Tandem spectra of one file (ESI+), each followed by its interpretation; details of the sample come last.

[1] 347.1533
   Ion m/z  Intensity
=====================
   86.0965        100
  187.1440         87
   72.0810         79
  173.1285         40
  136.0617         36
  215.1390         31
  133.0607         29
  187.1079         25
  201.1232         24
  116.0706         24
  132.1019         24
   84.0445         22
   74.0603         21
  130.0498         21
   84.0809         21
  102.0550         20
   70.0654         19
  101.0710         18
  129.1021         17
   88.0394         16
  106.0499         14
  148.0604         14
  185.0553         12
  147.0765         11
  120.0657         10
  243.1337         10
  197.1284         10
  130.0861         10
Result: Low-mass fragments fit 130.0498 C5H8NO3+, 120.0657 C4H10NO3+, 116.0706 C5H10NO2+, 106.0499 C3H8NO3+, 102.0550 C4H8NO2+, 101.0710 C4H9N2O+, 88.0394 C3H6NO2+, 86.0965 C5H12N+, 84.0809 C5H10N+, 84.0445 C4H6NO+, 74.0603 C3H8NO+, 72.0810 C4H10N+, 70.0654 C4H8N+. Commonly read as 86.0965 (leucine or isoleucine immonium), 84.0809 (lysine or pipecolate immonium), 84.0445 (glutamate or glutamine fragment), though other structures fit. No confident formula. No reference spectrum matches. tR 24 s.

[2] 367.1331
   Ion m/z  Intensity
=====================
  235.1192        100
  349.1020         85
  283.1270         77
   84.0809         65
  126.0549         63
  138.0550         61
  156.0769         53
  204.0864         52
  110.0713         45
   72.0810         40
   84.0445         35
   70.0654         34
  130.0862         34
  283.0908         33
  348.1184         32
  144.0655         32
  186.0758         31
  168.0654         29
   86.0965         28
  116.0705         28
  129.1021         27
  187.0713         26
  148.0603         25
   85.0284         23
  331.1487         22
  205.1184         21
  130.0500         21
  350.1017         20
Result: Mass differences fit C6H12O6 to 187.0713. Low-mass fragments fit 144.0655 C6H10NO3+, 130.0500 C5H8NO3+, 116.0705 C5H10NO2+, 86.0965 C5H12N+, 85.0284 C4H5O2+, 84.0809 C5H10N+, 84.0445 C4H6NO+, 72.0810 C4H10N+, 70.0654 C4H8N+. Commonly read as 86.0965 (leucine or isoleucine immonium), 84.0809 (lysine or pipecolate immonium), 84.0445 (glutamate or glutamine fragment), though other structures fit. No confident formula. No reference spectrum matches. tR 21 s.

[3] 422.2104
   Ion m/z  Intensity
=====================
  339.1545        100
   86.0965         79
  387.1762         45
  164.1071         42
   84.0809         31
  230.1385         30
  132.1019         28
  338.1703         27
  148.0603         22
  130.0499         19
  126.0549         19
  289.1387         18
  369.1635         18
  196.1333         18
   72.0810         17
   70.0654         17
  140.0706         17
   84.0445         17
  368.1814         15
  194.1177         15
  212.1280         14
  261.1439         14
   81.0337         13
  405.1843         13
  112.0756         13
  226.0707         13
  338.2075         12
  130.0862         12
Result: Mass differences fit NH3 to 405.1843. Ranked ion formulas (unconfirmed): C21H32N3O4S+ 0.67; C17H32N3O9+ 0.16. If right, neutral C21H31N3O4S, [M+H]+. If C21H32N3O4S+: peaks explained: 405.1843 C21H29N2O4S+, 387.1762 C21H27N2O3S+, 369.1635 C21H25N2O2S+, 368.1814 C21H26N3OS+, 339.1545 C20H23N2OS+, 338.2075 C17H28N3O4+, 338.1703 C20H24N3S+, 289.1387 C16H21N2OS+, 230.1385 C11H20NO4+, 212.1280 C11H18NO3+, 196.1333 C11H18NO2+, 194.1177 C11H16NO2+, 164.1071 C10H14NO+, 148.0603 C5H10NO4+, 140.0706 C7H10NO2+, 132.1019 C6H14NO2+, 130.0862 C6H12NO2+, 130.0499 C5H8NO3+, 126.0549 C6H8NO2+, 112.0756 C6H10NO+, 86.0965 C5H12N+, 84.0809 C5H10N+, 84.0445 C4H6NO+, 81.0337 C5H5O+, 72.0810 C4H10N+, 70.0654 C4H8N+. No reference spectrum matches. tR 26 s.

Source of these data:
Organism or sample type: Mus musculus
Acquired on: Q Exactive
Study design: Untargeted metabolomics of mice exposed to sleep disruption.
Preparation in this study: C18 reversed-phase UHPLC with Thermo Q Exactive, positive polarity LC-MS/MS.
Strain: C57BL/6N
Treatment: sleep disruption (group not specified)
Method: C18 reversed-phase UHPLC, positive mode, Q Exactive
Title: ONR MouseStudy
Accession: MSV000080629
